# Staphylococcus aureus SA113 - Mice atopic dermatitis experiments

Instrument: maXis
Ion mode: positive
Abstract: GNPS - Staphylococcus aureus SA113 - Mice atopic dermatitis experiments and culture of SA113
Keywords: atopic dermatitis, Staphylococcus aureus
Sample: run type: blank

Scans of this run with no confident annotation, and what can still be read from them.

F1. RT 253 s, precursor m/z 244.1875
244.184	156
242.285	69
227.185	507
227.114	89
226.179	999	C13H24NO2+ (H2O lost)
209.158	130
190.159	96	C13H20N+ (3 H2O lost)
182.157	82
181.161	73
180.178	94
165.123	84
133.102	101	C10H13+ (C3H13NO3 lost)
124.118	158
94.068	121
Call: Likely formula C13H25NO3 ([M+H]+, ion C13H26NO3+). A better scan would help confirm this.

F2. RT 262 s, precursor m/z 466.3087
448.307	385	C26H42NO5+ (H2O lost)
431.300	301
430.296	799	C26H40NO4+ (2 H2O lost)
413.286	379
412.286	999	C26H38NO3+ (3 H2O lost)
412.216	83
337.251	441	C24H33O+ (C2H11NO5 lost)
320.239	72	C23H30N+ (C3H14O6 lost)
253.152	68
228.147	77
227.157	71
216.152	76
213.169	122
135.083	67
Call: Tentatively glycocholic acid, CC(CCC(=O)NCC(=O)O)C1CCC2C3C(O)CC4CC(O)CCC4(C)C3CC(O)C12C (C26H43NO6, [M+H]+). Likely class: Steroids and steroid derivatives.
Structure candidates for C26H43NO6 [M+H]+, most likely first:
- glycocholic acid, CC(CCC(=O)NCC(=O)O)C1CCC2C3C(O)CC4CC(O)CCC4(C)C3CC(O)C12C 0.67
- CC(CCC(=O)NCC(=O)O)C1CCC2C3(O)CCC4CC(O)CCC4(C)C3CC(O)C12C 0.04
- none of these 0.29

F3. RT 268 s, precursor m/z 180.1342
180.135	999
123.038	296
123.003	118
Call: Tentative composition C9H19NNaO+. This ion alone may not settle the call.
